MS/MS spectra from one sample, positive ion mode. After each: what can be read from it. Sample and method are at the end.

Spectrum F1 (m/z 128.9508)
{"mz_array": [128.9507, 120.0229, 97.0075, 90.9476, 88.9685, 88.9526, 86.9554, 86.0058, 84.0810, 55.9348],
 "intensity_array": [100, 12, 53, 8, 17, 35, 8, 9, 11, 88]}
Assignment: Likely inorganic or metal-containing ion. Observed at 189 s.

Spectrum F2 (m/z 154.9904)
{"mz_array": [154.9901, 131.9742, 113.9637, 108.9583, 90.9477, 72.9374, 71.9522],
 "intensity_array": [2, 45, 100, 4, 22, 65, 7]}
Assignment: Likely inorganic or metal-containing ion. Observed at 190 s.

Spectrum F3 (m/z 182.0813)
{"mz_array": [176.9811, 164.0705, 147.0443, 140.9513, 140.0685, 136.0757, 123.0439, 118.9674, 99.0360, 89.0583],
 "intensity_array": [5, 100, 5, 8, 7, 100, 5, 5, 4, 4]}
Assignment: Ion C9H12NO3+, likely [M+H]+ of C9H11NO3; structure open. Observed at 191 s.
Possible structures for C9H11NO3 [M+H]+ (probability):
  Tyrosine, NC(Cc1ccc(O)cc1)C(=O)O, p=0.13
  something else, p=0.87
Annotated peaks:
  m/z 123.0439 C7H7O2+ (C2H5NO lost)
  m/z 136.0757 C8H10NO+ (CH2O2 lost)
  m/z 147.0443 C9H7O2+ (H2O + NH3 lost)
  m/z 164.0705 C9H10NO2+ (H2O lost)

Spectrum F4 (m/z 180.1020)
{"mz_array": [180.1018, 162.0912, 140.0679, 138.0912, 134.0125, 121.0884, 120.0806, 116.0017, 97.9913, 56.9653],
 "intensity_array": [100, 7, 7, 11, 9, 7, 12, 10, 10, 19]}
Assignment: Ion formula C10H14NO2+; adduct and structure open. Observed at 192 s.

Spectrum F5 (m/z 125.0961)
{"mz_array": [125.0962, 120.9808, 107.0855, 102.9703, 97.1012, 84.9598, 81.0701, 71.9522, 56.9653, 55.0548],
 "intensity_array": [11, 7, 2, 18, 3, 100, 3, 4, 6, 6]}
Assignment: Tentative composition C8H13O+. This ion alone may not settle the call. Some main peaks are unassigned, so the spectrum may be mixed. Observed at 196 s.

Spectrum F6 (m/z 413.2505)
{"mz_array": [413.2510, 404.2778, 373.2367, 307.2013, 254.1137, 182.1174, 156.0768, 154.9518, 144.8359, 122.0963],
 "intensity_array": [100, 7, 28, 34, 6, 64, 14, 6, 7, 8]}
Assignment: Fragments with one fitting formula: 156.0768 C6H10N3O2+, 122.0963 C8H12N+. Observed at 199 s.

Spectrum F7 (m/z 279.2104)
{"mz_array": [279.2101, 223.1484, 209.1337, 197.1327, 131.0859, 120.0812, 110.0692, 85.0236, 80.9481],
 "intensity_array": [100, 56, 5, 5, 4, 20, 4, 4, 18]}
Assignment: Losses from the precursor: C4H8 to 223.1484. Fragments with one fitting formula: 131.0859 C10H11+. Observed at 199 s.

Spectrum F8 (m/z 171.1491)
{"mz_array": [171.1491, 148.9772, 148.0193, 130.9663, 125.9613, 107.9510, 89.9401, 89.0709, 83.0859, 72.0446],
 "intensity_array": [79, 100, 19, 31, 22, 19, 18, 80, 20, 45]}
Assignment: Tentative composition C9H19N2O+. Observed at 200 s.

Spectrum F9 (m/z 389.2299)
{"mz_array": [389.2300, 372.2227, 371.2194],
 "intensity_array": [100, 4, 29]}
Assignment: [M+Na]+ of C21H34O5; best candidate, uncertain: Arbaprostil, CCCCCC(C)(O)C=CC1C(O)CC(=O)C1CC=CCCCC(=O)O. Class: Fatty Acyls. Observed at 201 s.
Possible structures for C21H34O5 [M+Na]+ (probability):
  Arbaprostil, CCCCCC(C)(O)C=CC1C(O)CC(=O)C1CC=CCCCC(=O)O, p=0.65
  Prostaglandin E2 methyl ester, CCCCCC(O)C=CC1C(O)CC(=O)C1CC=CCCCC(=O)OC, p=0.04
  CCCCCC(O)C=CC1C(CCCCCCC(=O)O)=C(C=O)CC1O, p=0.03
  something else, p=0.28
Annotated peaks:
  m/z 371.2194 C21H32NaO4+ (H2O lost)
  m/z 389.2300 precursor

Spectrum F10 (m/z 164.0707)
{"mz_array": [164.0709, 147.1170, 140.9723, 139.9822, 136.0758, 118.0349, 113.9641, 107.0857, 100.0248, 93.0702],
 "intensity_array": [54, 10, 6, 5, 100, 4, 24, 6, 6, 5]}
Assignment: Tentative composition C9H10NO2+. Observed at 202 s.
Possible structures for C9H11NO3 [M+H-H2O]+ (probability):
  Tyrosine, NC(Cc1ccc(O)cc1)C(=O)O, p=0.12
  something else, p=0.88
Annotated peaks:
  m/z 93.0702 C7H9+ (C2HNO2 lost)
  m/z 136.0758 C8H10NO+ (CO lost)
  m/z 164.0709 precursor

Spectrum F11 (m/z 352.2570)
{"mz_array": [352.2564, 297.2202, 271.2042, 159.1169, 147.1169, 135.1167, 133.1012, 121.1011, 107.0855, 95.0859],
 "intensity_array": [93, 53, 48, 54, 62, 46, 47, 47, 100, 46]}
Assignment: Fragments with one fitting formula: 147.1169 C11H15+, 135.1167 C10H15+, 133.1012 C10H13+, 121.1011 C9H13+, 107.0855 C8H11+, 95.0859 C7H11+. Observed at 202 s.

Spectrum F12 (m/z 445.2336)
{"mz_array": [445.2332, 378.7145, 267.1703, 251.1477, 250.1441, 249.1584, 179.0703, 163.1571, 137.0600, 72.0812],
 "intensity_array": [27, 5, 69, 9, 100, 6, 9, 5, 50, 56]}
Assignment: [M+H]+ of C24H32N2O6; best candidate, uncertain: JBIR-94, COc1cc(CCC(=O)NCCCCNC(=O)CCc2ccc(O)c(OC)c2)ccc1O. Class: Phenols. Observed at 203 s.
Possible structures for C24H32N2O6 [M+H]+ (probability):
  JBIR-94, COc1cc(CCC(=O)NCCCCNC(=O)CCc2ccc(O)c(OC)c2)ccc1O, p=0.70
  something else, p=0.30
Annotated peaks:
  m/z 72.0812 C4H10N+
  m/z 137.0600 C8H9O2+
  m/z 179.0703 C10H11O3+
  m/z 250.1441 C14H20NO3+ (C10H13NO3 lost)
  m/z 267.1703 C14H23N2O3+ (C10H10O3 lost)
  m/z 445.2332 precursor

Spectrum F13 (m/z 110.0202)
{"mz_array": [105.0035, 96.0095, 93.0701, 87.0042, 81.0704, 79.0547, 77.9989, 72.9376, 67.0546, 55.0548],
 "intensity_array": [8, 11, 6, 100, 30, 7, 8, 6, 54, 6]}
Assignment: Reads as magnesium adduct ion (MgC2H4N3O+). A better scan would help confirm this. Observed at 205 s.

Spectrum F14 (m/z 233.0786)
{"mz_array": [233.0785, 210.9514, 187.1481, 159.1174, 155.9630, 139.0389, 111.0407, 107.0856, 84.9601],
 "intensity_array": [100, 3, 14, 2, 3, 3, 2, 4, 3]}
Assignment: Ion formula C11H14NaO4+; adduct and structure open. A better scan would help confirm this. Observed at 206 s.

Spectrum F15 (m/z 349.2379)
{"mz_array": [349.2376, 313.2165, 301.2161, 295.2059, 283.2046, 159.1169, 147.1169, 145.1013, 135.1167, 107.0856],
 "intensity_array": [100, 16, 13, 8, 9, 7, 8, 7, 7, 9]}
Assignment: [M+H]+ of C21H32O4; best candidate, uncertain: Alfadolone, CC12CC(=O)C3C(CCC4CC(O)CCC43C)C1CCC2C(=O)CO. Observed at 207 s.
Possible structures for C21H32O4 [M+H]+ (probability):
  Alfadolone, CC12CC(=O)C3C(CCC4CC(O)CCC43C)C1CCC2C(=O)CO, p=0.60
  CC(=O)C1(O)CCC2C3CCC4CC(O)CCC4(C)C3C(=O)CC21C, p=0.07
  CC12CCCCC1CCC1C2C2CC3(C(O)O2)C(C(=O)CO)CCC13, p=0.05
  CC12CCC(O)CC1CCC1C2C(=O)CC2(C)C1CCC(=O)C2(C)O, p=0.04
  something else, p=0.24
Annotated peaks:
  m/z 107.0856 C8H11+
  m/z 135.1167 C10H15+
  m/z 145.1013 C11H13+
  m/z 147.1169 C11H15+
  m/z 159.1169 C12H15+ (C9H18O4 lost)
  m/z 295.2059 C21H27O+ (3 H2O lost)
  m/z 301.2161 C20H29O2+ (CH4O2 lost)
  m/z 313.2165 C21H29O2+ (2 H2O lost)
  m/z 349.2376 precursor

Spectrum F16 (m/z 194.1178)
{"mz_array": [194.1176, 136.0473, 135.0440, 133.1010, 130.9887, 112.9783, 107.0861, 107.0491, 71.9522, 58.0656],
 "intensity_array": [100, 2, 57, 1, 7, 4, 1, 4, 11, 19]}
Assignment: Ion C11H16NO2+, likely [M]+ of C11H16NO2; structure open. Observed at 210 s.
Possible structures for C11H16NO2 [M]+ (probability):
  (4-carboxyphenyl)methyl-trimethylazanium, C[N+](C)(C)Cc1ccc(C(=O)O)cc1, p=0.48
  (3-carboxyphenyl)methyl-trimethylazanium, C[N+](C)(C)Cc1cccc(C(=O)O)c1, p=0.03
  something else, p=0.49
Annotated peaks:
  m/z 58.0656 C3H8N+ (C8H8O2 lost)
  m/z 107.0491 C7H7O+ (C4H9NO lost)
  m/z 135.0440 C8H7O2+ (C3H9N lost)
  m/z 194.1176 precursor

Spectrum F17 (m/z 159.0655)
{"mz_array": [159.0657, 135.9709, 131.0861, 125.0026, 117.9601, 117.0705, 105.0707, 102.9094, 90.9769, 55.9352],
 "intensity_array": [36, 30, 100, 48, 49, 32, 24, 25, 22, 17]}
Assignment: Tentative composition C7H11O4+. A better scan would help confirm this. Observed at 212 s.

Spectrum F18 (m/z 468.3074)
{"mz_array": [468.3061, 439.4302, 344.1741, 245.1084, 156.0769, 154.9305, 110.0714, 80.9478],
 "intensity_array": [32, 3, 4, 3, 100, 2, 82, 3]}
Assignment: Tentative composition C24H42N3O6+. Observed at 215 s.
Annotated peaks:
  m/z 110.0714 C5H8N3+
  m/z 156.0769 C6H10N3O2+
  m/z 468.3061 precursor

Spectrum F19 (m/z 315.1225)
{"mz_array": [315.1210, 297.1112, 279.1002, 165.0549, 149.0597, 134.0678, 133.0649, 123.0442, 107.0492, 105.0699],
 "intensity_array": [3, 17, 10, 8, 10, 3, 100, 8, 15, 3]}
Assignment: [M+H]+ of C18H18O5; a weak lead is 6-Hydroxyenterolactone, O=C1OCC(Cc2cccc(O)c2)C1Cc1cc(O)ccc1O or something close to it. Class: Furanoid lignans. Observed at 216 s.
Possible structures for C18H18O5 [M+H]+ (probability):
  5-Hydroxyenterolactone, O=C1OCC(Cc2cccc(O)c2)C1Cc1cc(O)cc(O)c1, p=0.26
  4'-Hydroxyenterolactone, O=C1OCC(Cc2ccc(O)c(O)c2)C1Cc1cccc(O)c1, p=0.10
  4-Hydroxyenterolactone, O=C1OCC(Cc2cccc(O)c2)C1Cc1ccc(O)c(O)c1, p=0.08
  6'-Hydroxyenterolactone, O=C1OCC(Cc2cc(O)ccc2O)C1Cc1cccc(O)c1, p=0.04
  6-Hydroxyenterolactone, O=C1OCC(Cc2cccc(O)c2)C1Cc1cc(O)ccc1O, p=0.04
  something else, p=0.48
Annotated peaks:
  m/z 107.0492 C7H7O+
  m/z 123.0442 C7H7O2+ (C11H12O3 lost)
  m/z 133.0649 C9H9O+ (C9H10O4 lost)
  m/z 149.0597 C9H9O2+ (C9H10O3 lost)
  m/z 165.0549 C9H9O3+ (C9H10O2 lost)
  m/z 297.1112 C18H17O4+ (H2O lost)
  m/z 315.1210 precursor

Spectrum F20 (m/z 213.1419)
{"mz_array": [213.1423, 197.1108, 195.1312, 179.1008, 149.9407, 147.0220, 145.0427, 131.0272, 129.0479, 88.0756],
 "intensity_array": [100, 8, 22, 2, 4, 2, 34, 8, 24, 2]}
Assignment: Likely inorganic or metal-containing ion. A better scan would help confirm this. Observed at 217 s.

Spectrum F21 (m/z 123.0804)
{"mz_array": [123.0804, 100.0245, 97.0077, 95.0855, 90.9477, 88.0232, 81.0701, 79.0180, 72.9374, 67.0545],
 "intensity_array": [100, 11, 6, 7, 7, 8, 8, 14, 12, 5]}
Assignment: Ion C8H11O+, likely [M+H]+ of C8H10O; structure open. Observed at 220 s.

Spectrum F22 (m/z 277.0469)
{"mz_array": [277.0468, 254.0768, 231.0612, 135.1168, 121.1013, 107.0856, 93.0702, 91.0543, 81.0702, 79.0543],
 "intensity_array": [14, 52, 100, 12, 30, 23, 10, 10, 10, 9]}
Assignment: Ion formula C15H10NaO4+; adduct and structure open. This ion alone may not settle the call. Some main peaks are unassigned, so the spectrum may be mixed. Observed at 220 s.

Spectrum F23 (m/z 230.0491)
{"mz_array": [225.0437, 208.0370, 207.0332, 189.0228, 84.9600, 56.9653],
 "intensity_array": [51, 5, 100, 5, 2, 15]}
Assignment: Likely siloxane background ion. Observed at 220 s.

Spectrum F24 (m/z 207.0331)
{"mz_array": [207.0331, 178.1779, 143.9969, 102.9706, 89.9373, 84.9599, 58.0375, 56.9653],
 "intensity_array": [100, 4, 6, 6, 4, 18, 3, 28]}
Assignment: Likely inorganic or metal-containing ion. Observed at 221 s.

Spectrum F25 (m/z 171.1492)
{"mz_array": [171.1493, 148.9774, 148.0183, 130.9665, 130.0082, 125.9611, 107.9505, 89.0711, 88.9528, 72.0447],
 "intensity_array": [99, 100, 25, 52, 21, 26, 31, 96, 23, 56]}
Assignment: Tentative composition C9H19N2O+. Some main peaks are unassigned, so the spectrum may be mixed. Observed at 221 s.

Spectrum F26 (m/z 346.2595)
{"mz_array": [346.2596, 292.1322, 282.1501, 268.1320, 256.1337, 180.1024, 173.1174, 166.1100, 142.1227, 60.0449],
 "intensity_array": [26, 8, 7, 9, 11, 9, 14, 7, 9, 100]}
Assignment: Tentative composition C18H36NO5+. A better scan would help confirm this. Observed at 226 s.
Annotated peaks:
  m/z 60.0449 C2H6NO+
  m/z 142.1227 C8H16NO+
  m/z 173.1174 C9H17O3+ (C9H19NO2 lost)
  m/z 180.1024 C10H14NO2+ (C8H22O3 lost)
  m/z 346.2596 precursor

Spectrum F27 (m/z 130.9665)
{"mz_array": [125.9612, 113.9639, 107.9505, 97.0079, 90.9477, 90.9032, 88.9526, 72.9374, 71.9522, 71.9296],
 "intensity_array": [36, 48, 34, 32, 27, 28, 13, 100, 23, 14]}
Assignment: Likely inorganic or metal-containing ion. Observed at 230 s.

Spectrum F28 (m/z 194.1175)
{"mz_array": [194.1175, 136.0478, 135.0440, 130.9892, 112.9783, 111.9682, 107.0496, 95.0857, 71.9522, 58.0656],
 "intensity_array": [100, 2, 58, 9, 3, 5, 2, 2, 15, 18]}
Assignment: Ion C11H16NO2+, likely [M]+ of C11H16NO2; structure open. Observed at 232 s.
Possible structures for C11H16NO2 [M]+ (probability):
  (4-carboxyphenyl)methyl-trimethylazanium, C[N+](C)(C)Cc1ccc(C(=O)O)cc1, p=0.48
  (3-carboxyphenyl)methyl-trimethylazanium, C[N+](C)(C)Cc1cccc(C(=O)O)c1, p=0.03
  something else, p=0.49
Annotated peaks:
  m/z 58.0656 C3H8N+ (C8H8O2 lost)
  m/z 135.0440 C8H7O2+ (C3H9N lost)
  m/z 194.1175 precursor

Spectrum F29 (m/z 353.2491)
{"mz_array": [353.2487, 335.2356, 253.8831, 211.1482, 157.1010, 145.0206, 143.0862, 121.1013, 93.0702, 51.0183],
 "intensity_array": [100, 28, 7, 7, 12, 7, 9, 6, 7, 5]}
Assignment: Fragments with one fitting formula: 157.1010 C12H13+, 121.1013 C9H13+, 93.0702 C7H9+. Observed at 236 s.

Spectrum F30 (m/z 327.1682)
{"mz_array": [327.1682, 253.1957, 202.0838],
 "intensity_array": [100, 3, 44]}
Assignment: Ion C17H24N2NaO3+, likely [M+Na]+ of C17H24N2O3; structure open. A better scan would help confirm this. Observed at 237 s.
Annotated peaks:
  m/z 202.0838 C10H13NNaO2+ (C7H11NO lost)
  m/z 327.1682 precursor

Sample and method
Sample origin: Rattus
Instrument: Q Exactive
Preparation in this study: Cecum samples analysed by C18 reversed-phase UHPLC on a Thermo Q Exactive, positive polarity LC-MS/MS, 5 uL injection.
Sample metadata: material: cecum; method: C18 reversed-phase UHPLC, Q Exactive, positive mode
Data set: SEED - Rat Cecum
Keywords: SEED, CMI, rat, cecum
